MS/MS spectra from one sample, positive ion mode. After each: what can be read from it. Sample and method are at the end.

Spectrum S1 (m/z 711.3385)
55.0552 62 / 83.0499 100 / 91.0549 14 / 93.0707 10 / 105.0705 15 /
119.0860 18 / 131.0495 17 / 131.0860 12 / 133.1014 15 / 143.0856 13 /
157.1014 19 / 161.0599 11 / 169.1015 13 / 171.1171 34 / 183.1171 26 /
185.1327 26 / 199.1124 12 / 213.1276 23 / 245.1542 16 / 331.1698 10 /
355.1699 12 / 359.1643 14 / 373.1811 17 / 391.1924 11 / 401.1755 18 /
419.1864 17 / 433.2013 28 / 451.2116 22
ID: Likely formula C39H50O12 ([M+H]+, ion C39H51O12+). Energy setting: 27.5.
Annotated peaks: 55.0552 = C4H7+; 83.0499 = C5H7O+; 91.0549 = C7H7+; 93.0707 = C7H9+; 105.0705 = C8H9+; 119.0860 = C9H11+; 131.0495 = C9H7O+; 131.0860 = C10H11+; 133.1014 = C10H13+; 143.0856 = C11H11+; 157.1014 = C12H13+; 161.0599 = C10H9O2+; 169.1015 = C13H13+; 171.1171 = C13H15+; 183.1171 = C14H15+; 185.1327 = C14H17+; 199.1124 = C14H15O+; 213.1276 = C15H17O+; 245.1542 = C16H21O2+; 331.1698 = C23H23O2+; 355.1699 = C25H23O2+; 359.1643 = C24H23O3+; 373.1811 = C25H25O3+; 391.1924 = C25H27O4+; 401.1755 = C26H25O4+; 419.1864 = C26H27O5+; 433.2013 = C27H29O5+; 451.2116 = C27H31O6+

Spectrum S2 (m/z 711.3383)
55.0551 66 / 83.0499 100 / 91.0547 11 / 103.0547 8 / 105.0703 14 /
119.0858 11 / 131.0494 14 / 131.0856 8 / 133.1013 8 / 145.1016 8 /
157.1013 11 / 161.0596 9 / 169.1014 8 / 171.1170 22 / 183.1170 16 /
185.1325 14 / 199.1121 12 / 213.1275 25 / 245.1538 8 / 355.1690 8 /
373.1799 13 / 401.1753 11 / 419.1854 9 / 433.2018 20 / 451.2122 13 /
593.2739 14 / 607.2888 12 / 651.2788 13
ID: Likely formula C39H50O12 ([M+H]+, ion C39H51O12+). Energy setting: 27.5.
Annotated peaks: 55.0551 = C4H7+; 83.0499 = C5H7O+; 91.0547 = C7H7+; 103.0547 = C8H7+; 105.0703 = C8H9+; 119.0858 = C9H11+; 131.0494 = C9H7O+; 131.0856 = C10H11+; 133.1013 = C10H13+; 145.1016 = C11H13+; 157.1013 = C12H13+; 161.0596 = C10H9O2+; 169.1014 = C13H13+; 171.1170 = C13H15+; 183.1170 = C14H15+; 185.1325 = C14H17+; 199.1121 = C14H15O+; 213.1275 = C15H17O+; 245.1538 = C16H21O2+; 355.1690 = C25H23O2+; 373.1799 = C25H25O3+; 401.1753 = C26H25O4+; 419.1854 = C26H27O5+; 433.2018 = C27H29O5+; 451.2122 = C27H31O6+

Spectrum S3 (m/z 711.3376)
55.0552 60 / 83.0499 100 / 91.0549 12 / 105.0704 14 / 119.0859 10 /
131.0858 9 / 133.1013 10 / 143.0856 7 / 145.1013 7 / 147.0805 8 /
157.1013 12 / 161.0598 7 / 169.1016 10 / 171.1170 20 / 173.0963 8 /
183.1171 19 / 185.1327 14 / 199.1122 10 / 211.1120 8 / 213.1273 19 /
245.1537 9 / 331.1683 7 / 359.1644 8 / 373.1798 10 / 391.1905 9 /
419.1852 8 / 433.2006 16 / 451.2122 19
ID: Likely formula C39H50O12 ([M+H]+, ion C39H51O12+). Energy setting: 27.5.
Annotated peaks: 55.0552 = C4H7+; 83.0499 = C5H7O+; 91.0549 = C7H7+; 105.0704 = C8H9+; 119.0859 = C9H11+; 131.0858 = C10H11+; 133.1013 = C10H13+; 143.0856 = C11H11+; 145.1013 = C11H13+; 147.0805 = C10H11O+; 157.1013 = C12H13+; 161.0598 = C10H9O2+; 169.1016 = C13H13+; 171.1170 = C13H15+; 173.0963 = C12H13O+; 183.1171 = C14H15+; 185.1327 = C14H17+; 199.1122 = C14H15O+; 211.1120 = C15H15O+; 213.1273 = C15H17O+; 245.1537 = C16H21O2+; 359.1644 = C24H23O3+; 373.1798 = C25H25O3+; 391.1905 = C25H27O4+; 419.1852 = C26H27O5+; 451.2122 = C27H31O6+

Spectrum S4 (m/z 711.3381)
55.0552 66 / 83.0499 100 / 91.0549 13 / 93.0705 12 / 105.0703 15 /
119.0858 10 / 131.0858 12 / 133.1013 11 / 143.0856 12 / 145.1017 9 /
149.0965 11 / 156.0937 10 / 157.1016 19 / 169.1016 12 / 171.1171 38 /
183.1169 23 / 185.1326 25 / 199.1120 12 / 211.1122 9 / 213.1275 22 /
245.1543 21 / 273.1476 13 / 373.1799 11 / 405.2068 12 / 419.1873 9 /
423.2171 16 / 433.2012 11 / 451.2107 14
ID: Likely formula C39H50O12 ([M+H]+, ion C39H51O12+). Energy setting: 27.5.
Annotated peaks: 55.0552 = C4H7+; 83.0499 = C5H7O+; 91.0549 = C7H7+; 93.0705 = C7H9+; 105.0703 = C8H9+; 119.0858 = C9H11+; 131.0858 = C10H11+; 133.1013 = C10H13+; 143.0856 = C11H11+; 145.1017 = C11H13+; 149.0965 = C10H13O+; 157.1016 = C12H13+; 169.1016 = C13H13+; 171.1171 = C13H15+; 183.1169 = C14H15+; 185.1326 = C14H17+; 199.1120 = C14H15O+; 211.1122 = C15H15O+; 213.1275 = C15H17O+; 245.1543 = C16H21O2+; 373.1799 = C25H25O3+; 405.2068 = C26H29O4+; 419.1873 = C26H27O5+; 423.2171 = C26H31O5+; 433.2012 = C27H29O5+

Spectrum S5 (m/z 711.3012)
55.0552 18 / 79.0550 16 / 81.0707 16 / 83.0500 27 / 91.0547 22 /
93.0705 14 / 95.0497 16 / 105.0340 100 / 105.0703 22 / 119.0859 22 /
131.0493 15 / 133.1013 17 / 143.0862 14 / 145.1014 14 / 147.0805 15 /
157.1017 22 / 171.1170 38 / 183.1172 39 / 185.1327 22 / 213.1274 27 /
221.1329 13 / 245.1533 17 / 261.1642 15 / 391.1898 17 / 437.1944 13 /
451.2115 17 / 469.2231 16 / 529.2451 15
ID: Ranked ion formulas (unconfirmed): C38H47O13+, score 0.72. Top candidate: [M+H]+ of C38H46O13. Under C38H47O13+: fragment formulas: 529.2451 C29H37O9+, 469.2231 C27H33O7+, 451.2115 C27H31O6+, 261.1642 C20H21+, 221.1329 C17H17+, 213.1274 C15H17O+, 185.1327 C14H17+, 183.1172 C14H15+, 171.1170 C13H15+, 157.1017 C12H13+, 147.0805 C10H11O+, 145.1014 C11H13+, 143.0862 C11H11+, 133.1013 C10H13+, 131.0493 C9H7O+, 119.0859 C9H11+, 105.0703 C8H9+, 105.0340 C7H5O+, 95.0497 C6H7O+, 93.0705 C7H9+, 91.0547 C7H7+, 83.0500 C5H7O+, 81.0707 C6H9+, 79.0550 C6H7+, 55.0552 C4H7+. Energy setting: 27.5.

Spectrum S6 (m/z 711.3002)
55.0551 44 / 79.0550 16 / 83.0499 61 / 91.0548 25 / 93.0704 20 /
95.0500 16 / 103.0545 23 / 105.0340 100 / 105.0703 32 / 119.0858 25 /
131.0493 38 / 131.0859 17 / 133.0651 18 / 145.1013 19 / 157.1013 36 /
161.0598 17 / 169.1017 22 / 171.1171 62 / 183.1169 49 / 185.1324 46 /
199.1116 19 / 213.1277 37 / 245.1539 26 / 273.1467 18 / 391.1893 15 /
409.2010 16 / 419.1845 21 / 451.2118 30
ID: Fragments with one fitting formula: 171.1171 C13H15+, 169.1017 C13H13+, 157.1013 C12H13+, 145.1013 C11H13+, 131.0859 C10H11+, 119.0858 C9H11+, 105.0703 C8H9+, 103.0545 C8H7+, 93.0704 C7H9+, 91.0548 C7H7+, 83.0499 C5H7O+, 79.0550 C6H7+. Energy setting: 27.5.

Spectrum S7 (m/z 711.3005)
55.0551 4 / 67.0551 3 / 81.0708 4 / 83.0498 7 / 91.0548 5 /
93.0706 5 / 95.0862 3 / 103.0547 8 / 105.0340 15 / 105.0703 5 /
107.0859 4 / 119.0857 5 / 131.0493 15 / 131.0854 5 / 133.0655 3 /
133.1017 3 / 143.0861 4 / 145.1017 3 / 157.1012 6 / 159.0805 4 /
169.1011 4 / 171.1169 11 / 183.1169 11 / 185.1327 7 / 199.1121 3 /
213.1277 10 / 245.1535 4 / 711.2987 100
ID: Fragments with one fitting formula: 171.1169 C13H15+, 169.1011 C13H13+, 159.0805 C11H11O+, 157.1012 C12H13+, 145.1017 C11H13+, 143.0861 C11H11+, 133.1017 C10H13+, 131.0854 C10H11+, 119.0857 C9H11+, 107.0859 C8H11+, 105.0703 C8H9+, 103.0547 C8H7+, 95.0862 C7H11+, 93.0706 C7H9+, 91.0548 C7H7+, 83.0498 C5H7O+. Ranked ion formulas (unconfirmed): C38H47O13+, score 0.48. Energy setting: 27.5.

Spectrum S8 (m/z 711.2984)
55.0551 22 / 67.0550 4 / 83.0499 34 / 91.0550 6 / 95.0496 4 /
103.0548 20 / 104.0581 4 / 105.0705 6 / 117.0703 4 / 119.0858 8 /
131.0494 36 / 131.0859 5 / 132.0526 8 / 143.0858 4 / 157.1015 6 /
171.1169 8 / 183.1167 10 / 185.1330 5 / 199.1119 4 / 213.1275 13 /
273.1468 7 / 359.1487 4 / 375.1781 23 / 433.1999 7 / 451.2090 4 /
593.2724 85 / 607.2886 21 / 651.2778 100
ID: Ion formula probably C36H48NaO13+. Energy setting: 27.5.
Annotated peaks: 55.0551 = C4H7+; 83.0499 = C5H7O+; 91.0550 = C7H7+; 103.0548 = C8H7+; 105.0705 = C8H9+; 117.0703 = C9H9+; 119.0858 = C9H11+; 131.0494 = C9H7O+; 131.0859 = C10H11+; 157.1015 = C12H13+; 171.1169 = C13H15+; 183.1167 = C14H15+; 185.1330 = C14H17+; 199.1119 = C14H15O+; 213.1275 = C15H17O+; 273.1468 = C15H22NaO3+; 375.1781 = C19H28NaO6+; 433.1999 = C25H30NaO5+; 593.2724 = C32H42NaO9+; 607.2886 = C33H44NaO9+; 651.2778 = C34H44NaO11+ (C2H4O2 lost)

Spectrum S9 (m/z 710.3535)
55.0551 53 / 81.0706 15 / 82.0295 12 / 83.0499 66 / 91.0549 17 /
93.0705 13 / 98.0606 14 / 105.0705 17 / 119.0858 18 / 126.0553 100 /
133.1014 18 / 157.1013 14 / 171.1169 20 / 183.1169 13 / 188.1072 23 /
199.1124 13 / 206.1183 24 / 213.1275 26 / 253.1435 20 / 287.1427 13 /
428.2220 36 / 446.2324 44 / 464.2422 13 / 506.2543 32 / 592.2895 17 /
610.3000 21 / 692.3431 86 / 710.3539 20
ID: Ion formula probably C39H52NO11+. Energy setting: 27.5.
Annotated peaks: 55.0551 = C4H7+; 81.0706 = C6H9+; 83.0499 = C5H7O+; 91.0549 = C7H7+; 93.0705 = C7H9+; 105.0705 = C8H9+; 119.0858 = C9H11+; 133.1014 = C10H13+; 157.1013 = C12H13+; 171.1169 = C13H15+; 183.1169 = C14H15+; 188.1072 = C12H14NO+; 199.1124 = C14H15O+; 206.1183 = C12H16NO2+; 213.1275 = C15H17O+; 253.1435 = C14H21O4+; 428.2220 = C28H30NO3+; 446.2324 = C28H32NO4+; 464.2422 = C25H36O8+•; 506.2543 = C30H36NO6+; 592.2895 = C31H44O11+•; 692.3431 = C39H50NO10+ (H2O lost); 710.3539 = C39H52NO11+ precursor

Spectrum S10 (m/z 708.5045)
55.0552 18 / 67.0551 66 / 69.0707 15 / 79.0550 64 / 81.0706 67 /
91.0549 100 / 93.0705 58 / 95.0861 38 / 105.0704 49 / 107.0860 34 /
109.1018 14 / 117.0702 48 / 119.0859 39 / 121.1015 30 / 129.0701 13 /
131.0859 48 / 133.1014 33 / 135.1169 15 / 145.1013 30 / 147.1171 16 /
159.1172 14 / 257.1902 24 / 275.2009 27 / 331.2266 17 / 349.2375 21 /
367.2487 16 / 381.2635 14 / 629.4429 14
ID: Likely formula C40H66O9 ([M+NH4]+, ion C40H70NO9+). Energy setting: 27.5.
Annotated peaks: 55.0552 = C4H7+; 67.0551 = C5H7+; 69.0707 = C5H9+; 79.0550 = C6H7+; 81.0706 = C6H9+; 91.0549 = C7H7+; 93.0705 = C7H9+; 95.0861 = C7H11+; 105.0704 = C8H9+; 107.0860 = C8H11+; 109.1018 = C8H13+; 117.0702 = C9H9+; 119.0859 = C9H11+; 121.1015 = C9H13+; 129.0701 = C10H9+; 131.0859 = C10H11+; 133.1014 = C10H13+; 135.1169 = C10H15+; 145.1013 = C11H13+; 147.1171 = C11H15+; 159.1172 = C12H15+; 257.1902 = C18H25O+; 275.2009 = C18H27O2+; 331.2266 = C21H31O3+; 349.2375 = C21H33O4+; 367.2487 = C21H35O5+; 381.2635 = C22H37O5+; 629.4429 = C38H61O7+ (C2H9NO2 lost)

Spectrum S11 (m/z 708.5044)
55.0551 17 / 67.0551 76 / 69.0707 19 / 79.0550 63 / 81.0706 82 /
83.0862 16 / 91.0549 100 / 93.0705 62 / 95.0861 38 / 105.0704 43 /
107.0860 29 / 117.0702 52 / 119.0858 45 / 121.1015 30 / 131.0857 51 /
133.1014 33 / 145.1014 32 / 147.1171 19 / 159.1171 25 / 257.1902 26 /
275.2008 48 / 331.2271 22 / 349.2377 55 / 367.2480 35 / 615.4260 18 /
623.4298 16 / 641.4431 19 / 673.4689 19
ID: Likely formula C40H66O9 ([M+NH4]+, ion C40H70NO9+). Energy setting: 27.5.
Annotated peaks: 55.0551 = C4H7+; 67.0551 = C5H7+; 69.0707 = C5H9+; 79.0550 = C6H7+; 81.0706 = C6H9+; 83.0862 = C6H11+; 91.0549 = C7H7+; 93.0705 = C7H9+; 95.0861 = C7H11+; 105.0704 = C8H9+; 107.0860 = C8H11+; 117.0702 = C9H9+; 119.0858 = C9H11+; 121.1015 = C9H13+; 131.0857 = C10H11+; 133.1014 = C10H13+; 145.1014 = C11H13+; 147.1171 = C11H15+; 159.1171 = C12H15+; 257.1902 = C18H25O+; 275.2008 = C18H27O2+; 331.2271 = C21H31O3+; 349.2377 = C21H33O4+; 367.2480 = C21H35O5+; 615.4260 = C37H59O7+ (C3H11NO2 lost); 641.4431 = C39H61O7+ (CH9NO2 lost); 673.4689 = C40H65O8+ (H2O + NH3 lost)

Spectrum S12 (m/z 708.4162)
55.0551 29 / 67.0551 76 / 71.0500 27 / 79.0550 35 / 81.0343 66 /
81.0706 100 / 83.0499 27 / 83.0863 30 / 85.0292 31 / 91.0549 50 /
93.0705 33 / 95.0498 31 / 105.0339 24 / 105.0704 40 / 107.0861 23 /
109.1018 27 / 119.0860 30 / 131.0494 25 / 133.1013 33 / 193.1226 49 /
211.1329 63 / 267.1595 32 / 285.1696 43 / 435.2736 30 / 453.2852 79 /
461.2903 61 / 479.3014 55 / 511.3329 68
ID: Likely formula C34H58O14 ([M+NH4]+, ion C34H62NO14+). Energy setting: 27.5.
Annotated peaks: 55.0551 = C4H7+; 67.0551 = C5H7+; 71.0500 = C4H7O+; 79.0550 = C6H7+; 81.0343 = C5H5O+; 81.0706 = C6H9+; 83.0499 = C5H7O+; 83.0863 = C6H11+; 85.0292 = C4H5O2+; 91.0549 = C7H7+; 93.0705 = C7H9+; 95.0498 = C6H7O+; 105.0339 = C7H5O+; 105.0704 = C8H9+; 107.0861 = C8H11+; 109.1018 = C8H13+; 119.0860 = C9H11+; 131.0494 = C9H7O+; 133.1013 = C10H13+; 193.1226 = C12H17O2+; 211.1329 = C12H19O3+; 267.1595 = C15H23O4+; 285.1696 = C15H25O5+; 453.2852 = C25H41O7+

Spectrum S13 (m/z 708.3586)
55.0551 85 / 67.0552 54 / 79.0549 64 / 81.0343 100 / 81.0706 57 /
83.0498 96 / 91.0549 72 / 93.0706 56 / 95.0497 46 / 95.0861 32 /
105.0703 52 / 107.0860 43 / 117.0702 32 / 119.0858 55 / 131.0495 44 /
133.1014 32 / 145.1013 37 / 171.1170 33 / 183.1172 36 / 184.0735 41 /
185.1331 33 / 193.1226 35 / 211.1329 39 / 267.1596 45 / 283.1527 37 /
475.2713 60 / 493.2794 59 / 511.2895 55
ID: Fragments with one fitting formula: 171.1170 C13H15+, 145.1013 C11H13+, 133.1014 C10H13+, 119.0858 C9H11+, 117.0702 C9H9+, 107.0860 C8H11+, 105.0703 C8H9+, 95.0861 C7H11+, 95.0497 C6H7O+, 93.0706 C7H9+, 91.0549 C7H7+, 83.0498 C5H7O+, 81.0706 C6H9+, 79.0549 C6H7+. Energy setting: 27.5.

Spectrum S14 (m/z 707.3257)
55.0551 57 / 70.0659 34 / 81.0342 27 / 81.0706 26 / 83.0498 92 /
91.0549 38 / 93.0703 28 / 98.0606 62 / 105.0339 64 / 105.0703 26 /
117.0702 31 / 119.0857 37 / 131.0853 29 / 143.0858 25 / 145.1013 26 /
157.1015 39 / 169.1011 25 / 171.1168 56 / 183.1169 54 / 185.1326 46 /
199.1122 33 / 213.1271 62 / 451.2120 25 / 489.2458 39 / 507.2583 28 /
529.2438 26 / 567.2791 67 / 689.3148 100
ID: Fragments with one fitting formula: 171.1168 C13H15+, 169.1011 C13H13+, 157.1015 C12H13+, 145.1013 C11H13+, 143.0858 C11H11+, 119.0857 C9H11+, 117.0702 C9H9+, 105.0703 C8H9+, 98.0606 C5H8NO+, 93.0703 C7H9+, 91.0549 C7H7+, 83.0498 C5H7O+, 81.0706 C6H9+, 81.0342 C5H5O+. Ranked ion formulas (unconfirmed): C38H45F2N4O7+, score 0.48. Energy setting: 27.5.

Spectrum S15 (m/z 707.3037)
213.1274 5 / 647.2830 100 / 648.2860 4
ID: Ion formula probably C37H48NaO12+. Energy setting: 27.5.
Annotated peaks: 213.1274 = C15H17O+; 647.2830 = C35H44NaO10+ (C2H4O2 lost)

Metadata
Species named by the depositors: Melia azedarach
MS platform: Q Exactive
Project: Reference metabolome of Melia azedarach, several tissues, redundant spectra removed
